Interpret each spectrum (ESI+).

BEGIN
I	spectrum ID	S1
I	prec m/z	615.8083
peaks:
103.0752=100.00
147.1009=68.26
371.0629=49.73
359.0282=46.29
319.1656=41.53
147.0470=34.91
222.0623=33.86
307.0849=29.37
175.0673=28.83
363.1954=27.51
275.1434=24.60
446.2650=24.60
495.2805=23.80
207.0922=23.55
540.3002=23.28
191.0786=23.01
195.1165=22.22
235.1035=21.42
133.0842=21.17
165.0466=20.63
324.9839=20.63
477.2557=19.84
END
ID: Formula: undetermined. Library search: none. It comes off at 8.1 min.

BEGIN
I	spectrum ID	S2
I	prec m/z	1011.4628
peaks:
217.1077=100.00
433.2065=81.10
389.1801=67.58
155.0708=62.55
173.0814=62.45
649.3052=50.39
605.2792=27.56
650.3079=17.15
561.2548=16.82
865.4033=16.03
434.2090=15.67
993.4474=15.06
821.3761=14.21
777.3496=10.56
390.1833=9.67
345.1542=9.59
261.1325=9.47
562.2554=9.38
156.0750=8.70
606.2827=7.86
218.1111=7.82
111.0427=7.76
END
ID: Precursor loses H2O to 993.4474, C6H10O4 to 865.4033. Formula: undetermined. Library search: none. It comes off at 5.7 min.

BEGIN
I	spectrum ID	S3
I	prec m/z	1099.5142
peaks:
433.2066=100.00
217.1078=83.01 [C10H17O5+]
155.0707=81.25 [C8H11O3+]
649.3056=66.60 [C30H49O15+]
173.0816=57.67 [C8H13O4+]
389.1805=40.45 [C18H29O9+]
865.4044=37.23
261.1335=28.00 [C12H21O6+]
605.2795=22.55 [C28H45O14+]
650.3077=22.45
434.2094=19.08
1081.5048=17.82 [C50H81O25+ loss of H2O]
218.1107=15.89
866.4065=13.68
477.2331=13.32
821.3791=11.44
1082.5054=11.20
561.2552=10.93
390.1850=7.56
606.2791=7.15
345.1538=7.03 [C16H25O8+]
993.4442=7.03
END
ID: Ion formula probably C50H83O26+. It comes off at 5.7 min.

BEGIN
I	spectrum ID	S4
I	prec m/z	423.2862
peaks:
155.0106=100.00 [C3H8O5P+]
98.9847=55.57 [H4O4P+]
183.0423=34.30
156.0126=7.43
157.0149=5.05
133.9749=3.32
221.0845=3.32
127.0164=3.21
254.0953=2.49
212.1091=2.46
174.1136=2.42
103.0754=2.28
111.1177=2.24
300.8870=2.24
321.1424=2.20
157.1472=2.17
421.2043=2.13
83.0862=2.09
93.0689=2.06
311.3009=2.06
224.9931=1.99
162.0170=1.95
END
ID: A weak lead: LPA O-18:1, C21H43O6P, [M+H]+. It comes off at 8.1 min.

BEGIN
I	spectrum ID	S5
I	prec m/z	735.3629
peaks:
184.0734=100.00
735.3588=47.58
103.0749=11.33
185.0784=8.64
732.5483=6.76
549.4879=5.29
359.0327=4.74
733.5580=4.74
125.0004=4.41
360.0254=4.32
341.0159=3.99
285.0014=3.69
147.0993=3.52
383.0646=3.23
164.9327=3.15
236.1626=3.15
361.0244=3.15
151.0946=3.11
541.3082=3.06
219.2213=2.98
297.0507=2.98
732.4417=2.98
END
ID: Formula: undetermined. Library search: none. It comes off at 7.6 min.

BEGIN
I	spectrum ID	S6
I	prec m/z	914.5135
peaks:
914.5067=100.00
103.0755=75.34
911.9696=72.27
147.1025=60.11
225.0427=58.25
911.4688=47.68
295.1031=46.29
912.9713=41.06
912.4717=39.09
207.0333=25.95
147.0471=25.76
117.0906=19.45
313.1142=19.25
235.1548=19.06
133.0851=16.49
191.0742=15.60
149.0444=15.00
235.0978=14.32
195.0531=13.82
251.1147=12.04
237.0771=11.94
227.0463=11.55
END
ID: Formula: undetermined. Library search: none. It comes off at 8.7 min.

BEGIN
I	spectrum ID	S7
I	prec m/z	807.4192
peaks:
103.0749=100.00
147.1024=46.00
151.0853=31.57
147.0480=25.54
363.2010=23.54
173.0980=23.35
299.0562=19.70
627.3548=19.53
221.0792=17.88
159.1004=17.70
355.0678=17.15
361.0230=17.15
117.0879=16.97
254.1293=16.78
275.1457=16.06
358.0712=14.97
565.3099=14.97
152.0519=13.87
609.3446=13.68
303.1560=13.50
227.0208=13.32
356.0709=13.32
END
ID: Precursor loses C6H12O6 to 627.3548. Formula: undetermined. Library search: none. It comes off at 9.9 min.

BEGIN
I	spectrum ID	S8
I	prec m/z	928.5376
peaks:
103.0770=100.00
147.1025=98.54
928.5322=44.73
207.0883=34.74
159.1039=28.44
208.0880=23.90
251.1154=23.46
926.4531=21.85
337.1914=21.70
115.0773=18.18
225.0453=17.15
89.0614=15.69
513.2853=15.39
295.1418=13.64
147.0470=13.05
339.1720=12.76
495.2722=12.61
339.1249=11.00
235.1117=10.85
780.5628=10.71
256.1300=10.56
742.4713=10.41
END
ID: Small ions: 115.0773 C6H11O2+, 89.0614 C4H9O2+. Possible markers: 89.0614 (polyethylene glycol unit). Formula: undetermined. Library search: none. It comes off at 8.4 min.

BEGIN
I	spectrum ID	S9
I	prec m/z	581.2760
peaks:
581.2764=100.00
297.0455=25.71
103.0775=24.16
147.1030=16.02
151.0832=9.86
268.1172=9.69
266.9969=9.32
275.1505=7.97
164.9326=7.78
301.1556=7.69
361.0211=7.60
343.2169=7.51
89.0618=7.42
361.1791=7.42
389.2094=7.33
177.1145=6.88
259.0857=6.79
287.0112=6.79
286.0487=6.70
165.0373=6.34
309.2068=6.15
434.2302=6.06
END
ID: Small ions: 89.0618 C4H9O2+. Possible markers: 89.0618 (polyethylene glycol unit). Formula: undetermined. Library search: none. It comes off at 7.5 min.

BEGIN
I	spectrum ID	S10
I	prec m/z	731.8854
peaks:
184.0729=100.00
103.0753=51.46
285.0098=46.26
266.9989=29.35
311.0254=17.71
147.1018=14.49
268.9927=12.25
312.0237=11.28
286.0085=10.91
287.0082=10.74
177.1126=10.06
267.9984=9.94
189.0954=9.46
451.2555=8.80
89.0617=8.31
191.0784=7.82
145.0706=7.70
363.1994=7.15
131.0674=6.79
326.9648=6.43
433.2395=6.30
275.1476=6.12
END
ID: Small ions: 89.0617 C4H9O2+. Formula: undetermined. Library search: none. It comes off at 6.8 min.

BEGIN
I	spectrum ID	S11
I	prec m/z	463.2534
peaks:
111.0448=100.00 [C6H7O2+]
155.0712=70.51 [C8H11O3+]
201.1129=62.01 [C10H17O4+]
173.0808=44.85 [C8H13O4+]
157.0864=34.50 [C8H13O3+]
101.0598=28.59 [C5H9O2+]
217.1066=25.27 [C10H17O5+]
129.0560=20.57 [C6H9O3+]
129.0901=17.33 [C7H13O2+]
245.1363=12.71 [C12H21O5+]
83.0518=10.61
102.0670=9.72
156.0735=8.99
112.0451=8.58
174.0858=8.26
202.1171=7.93
218.1091=7.21
84.0787=7.12
127.0743=6.72 [C7H11O2+]
320.1145=6.64
417.2103=6.40 [C20H33O9+ loss of C2H6O]
229.1434=6.23 [C12H21O4+]
END
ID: C22H39O10+; most likely C22H38O10 as [M+H]+. No structure assigned. It comes off at 5.2 min.

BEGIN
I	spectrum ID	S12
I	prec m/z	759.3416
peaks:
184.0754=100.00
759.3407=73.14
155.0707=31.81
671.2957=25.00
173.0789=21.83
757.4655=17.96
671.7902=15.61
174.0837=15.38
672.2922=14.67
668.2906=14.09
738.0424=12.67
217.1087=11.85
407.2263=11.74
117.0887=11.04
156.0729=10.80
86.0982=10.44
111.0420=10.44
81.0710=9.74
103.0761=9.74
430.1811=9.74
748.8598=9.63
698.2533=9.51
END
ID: Small ions: 86.0982 C5H12N+, 81.0710 C6H9+. Formula: undetermined. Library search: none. It comes off at 6.7 min.

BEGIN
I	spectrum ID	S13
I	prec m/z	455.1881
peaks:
455.1876=100.00 [C20H32NaO10+ precursor]
239.0890=99.71
240.0935=12.74
173.0814=7.66 [C8H13O4+]
155.0726=7.14
217.1065=6.48
251.0774=6.04 [C9H15O8+]
273.0688=5.91
311.1298=5.30 [C19H19O4+]
361.1145=5.08
201.1127=4.82 [C10H17O4+]
127.0737=4.73
208.0990=4.55
160.0792=4.16
433.1980=3.99
312.1237=3.94
452.1834=3.94
362.1130=3.37
453.2139=3.15
83.0518=3.11
443.5265=3.11
102.0947=3.02
END
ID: Ion formula probably C20H32NaO10+. Likely class: Carboxylic acids and derivatives. This ion alone may not settle the call. It comes off at 6.1 min.

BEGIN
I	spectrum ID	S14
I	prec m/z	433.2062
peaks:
155.0698=100.00 [C8H11O3+]
133.0645=73.05 [C9H9O+]
173.0809=50.78 [C8H13O4+]
217.1057=43.73 [C10H17O5+]
111.0445=34.89 [C6H7O2+]
200.1046=32.67
101.0604=21.92 [C5H9O2+]
433.2054=19.81 [C20H33O10+ precursor]
83.0474=18.33 [C5H7O+]
127.0735=18.13
251.0783=14.97 [C9H15O8+]
199.0954=13.60 [C10H15O4+]
222.1204=13.38
156.0731=13.06
218.0443=12.54
163.0263=12.01
227.1267=11.49 [C12H19O4+]
261.1369=11.27
417.2081=11.07
151.0930=10.01
85.0569=9.91
277.0962=9.91
END
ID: Ion formula probably C20H33O10+. Possibly formed in the source. It comes off at 5.6 min.

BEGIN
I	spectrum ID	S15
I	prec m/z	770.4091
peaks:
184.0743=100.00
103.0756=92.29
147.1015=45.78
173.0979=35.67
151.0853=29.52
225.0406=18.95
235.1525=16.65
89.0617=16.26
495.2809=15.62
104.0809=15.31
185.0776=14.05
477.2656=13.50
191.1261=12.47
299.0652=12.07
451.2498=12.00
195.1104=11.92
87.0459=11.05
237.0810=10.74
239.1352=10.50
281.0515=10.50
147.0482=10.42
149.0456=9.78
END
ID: Small ions: 89.0617 C4H9O2+, 87.0459 C4H7O2+. Possible markers: 89.0617 (polyethylene glycol unit). Formula: undetermined. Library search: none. It comes off at 9.3 min.

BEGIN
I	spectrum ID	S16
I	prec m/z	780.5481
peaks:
184.0738=100.00
146.9818=21.51 [C2H5NaO4P+]
597.4846=12.65
780.5479=12.50 [C42H80NNaO8P+ precursor]
721.4732=10.85 [C39H71NaO8P+ loss of C3H9N]
575.5016=4.72
598.4869=3.45
124.9974=3.32
164.9950=3.03
722.4821=2.98
309.2780=2.97
207.9982=2.03
185.0767=1.70
576.5042=1.63
86.0958=1.62
577.5029=1.48
123.1163=1.40
599.4839=1.36
391.1766=1.35
478.3290=1.22
495.2784=1.18
103.0726=1.10
END
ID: Ion formula probably C42H80NNaO8P+. Likely class: Glycerophospholipids. It comes off at 8.6 min.

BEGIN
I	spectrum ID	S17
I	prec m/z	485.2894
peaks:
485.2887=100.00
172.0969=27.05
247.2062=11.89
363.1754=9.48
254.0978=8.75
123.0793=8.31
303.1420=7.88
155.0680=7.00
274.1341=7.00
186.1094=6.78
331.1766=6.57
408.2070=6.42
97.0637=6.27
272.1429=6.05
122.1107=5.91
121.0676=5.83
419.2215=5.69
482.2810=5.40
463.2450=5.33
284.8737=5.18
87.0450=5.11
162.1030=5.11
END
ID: Small ions: 87.0450 C4H7O2+. Formula: undetermined. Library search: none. It comes off at 7.0 min.

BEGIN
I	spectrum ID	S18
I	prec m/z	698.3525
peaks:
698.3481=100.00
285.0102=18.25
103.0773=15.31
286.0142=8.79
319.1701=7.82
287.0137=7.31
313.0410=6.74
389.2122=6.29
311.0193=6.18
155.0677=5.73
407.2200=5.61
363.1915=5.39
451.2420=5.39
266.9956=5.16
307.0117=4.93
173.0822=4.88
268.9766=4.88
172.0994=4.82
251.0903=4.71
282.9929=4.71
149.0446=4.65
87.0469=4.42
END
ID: Small ions: 103.0773 C5H11O2+. Formula: undetermined. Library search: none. It comes off at 6.9 min.

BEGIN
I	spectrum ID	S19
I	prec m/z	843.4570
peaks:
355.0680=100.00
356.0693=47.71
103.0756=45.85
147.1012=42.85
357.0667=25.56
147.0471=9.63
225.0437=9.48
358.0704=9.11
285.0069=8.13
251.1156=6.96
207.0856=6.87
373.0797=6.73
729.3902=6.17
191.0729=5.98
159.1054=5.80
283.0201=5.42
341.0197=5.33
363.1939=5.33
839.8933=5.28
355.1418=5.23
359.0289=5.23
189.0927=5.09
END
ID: Likely siloxane background ion. It comes off at 8.8 min.

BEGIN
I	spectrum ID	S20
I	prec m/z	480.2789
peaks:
155.0707=100.00 [C8H11O3+]
201.1121=87.40 [C10H17O4+]
111.0439=65.62 [C6H7O2+]
173.0811=58.74 [C8H13O4+]
157.0855=50.20 [C8H13O3+]
217.1065=42.77 [C10H17O5+]
129.0897=36.50 [C7H13O2+]
129.0556=23.90 [C6H9O3+]
245.1382=20.94 [C12H21O5+]
101.0603=19.70 [C5H9O2+]
265.1062=19.45
229.1458=18.02 [C12H21O4+]
202.1159=15.37
156.0733=11.05
218.1092=10.72
417.2102=8.72 [C20H33O9+ loss of C2H9NO]
199.0965=8.53 [C10H15O4+]
83.0486=8.40 [C5H7O+]
263.1454=7.10 [C19H19O+]
102.0625=6.91
429.1425=6.91
172.0941=6.52
END
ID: Ion formula probably C22H42NO10+. This ion alone may not settle the call. It comes off at 5.2 min.

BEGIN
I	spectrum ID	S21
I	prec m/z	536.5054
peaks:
262.2548=100.00 [C18H32N+]
280.2646=18.52 [C18H34NO+]
263.2572=15.77
250.2553=11.55 [C17H32N+]
251.2539=7.60
500.4722=6.06
533.3406=5.70
107.0848=5.07 [C8H11+]
94.0632=4.65
532.1395=4.44
193.1615=4.23
125.0840=4.01
252.2646=3.87
491.2532=3.80
175.0179=3.73
109.1018=3.66
97.1013=3.59
257.1319=3.59
221.0894=3.45
264.2640=3.45
199.0583=3.38
133.0840=3.31
END
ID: A weak lead: Cer 34:2;O2, C34H65NO3, [M+H]+. It comes off at 10.7 min.

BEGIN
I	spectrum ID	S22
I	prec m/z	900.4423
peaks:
433.2069=100.00 [C20H33O10+]
217.1076=75.68 [C10H17O5+]
155.0711=56.54 [C8H11O3+]
649.3058=50.68 [C30H49O15+]
173.0816=41.99 [C8H13O4+]
389.1804=26.71 [C18H29O9+]
461.1848=22.19
865.4032=21.78 [C40H65O20+ loss of H2O + NH3]
434.2109=20.10
261.1342=16.94 [C12H21O6+]
650.3084=16.06
605.2808=11.32 [C28H45O14+]
461.6880=9.38
561.2515=8.88 [C26H41O13+]
866.4089=7.91
777.3481=7.37 [C32H57O21+]
477.2345=6.82 [C22H37O11+]
323.1704=6.63 [C14H27O8+]
218.1119=6.55
156.0735=6.32
408.1523=5.87 [C16H26NO11+]
345.1536=5.33 [C16H25O8+]
END
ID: C40H70NO21+; most likely C40H66O21 as [M+NH4]+. No structure assigned. It comes off at 5.3 min.

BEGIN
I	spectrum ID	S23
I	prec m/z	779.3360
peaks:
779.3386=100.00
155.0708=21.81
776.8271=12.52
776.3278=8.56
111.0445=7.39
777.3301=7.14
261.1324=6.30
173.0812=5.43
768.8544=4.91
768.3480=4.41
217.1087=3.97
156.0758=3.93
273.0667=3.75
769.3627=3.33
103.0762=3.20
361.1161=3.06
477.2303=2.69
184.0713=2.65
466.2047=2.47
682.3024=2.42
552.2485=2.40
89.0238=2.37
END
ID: Formula: undetermined. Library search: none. It comes off at 6.9 min.

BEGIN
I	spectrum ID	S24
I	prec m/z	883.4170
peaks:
155.0712=100.00 [C8H11O3+]
433.2069=89.99 [C20H33O10+]
217.1082=78.27 [C10H17O5+]
173.0816=60.94 [C8H13O4+]
649.3062=35.99 [C30H49O15+]
389.1812=30.20 [C18H29O9+]
434.2097=19.49
261.1333=19.35 [C12H21O6+]
865.4050=19.03 [C40H65O20+ loss of H2O]
650.3094=10.69
605.2797=9.66 [C28H45O14+]
111.0445=8.26 [C6H7O2+]
477.2321=8.12
218.1118=7.86
866.4047=7.41
156.0749=7.07
390.1833=6.34
345.1552=6.31 [C16H25O8+]
199.0970=5.98 [C10H15O4+]
174.0849=4.89
777.3513=3.91
561.2532=3.85
END
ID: Ion formula probably C40H67O21+. It comes off at 5.3 min.

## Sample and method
Instrument: maXis
Study design: Background analysis of catchall buccal swabs, run without human sample material, to characterise chemical background from the swab itself. Swab extracts and zero-volume injections were analysed by positive-mode LC-MS/MS.
Method: C18 reversed phase, positive mode, LC-MS/MS, maXis Impact
Run type: blank
Data set: Swab background analysis of catchall buccal swabs
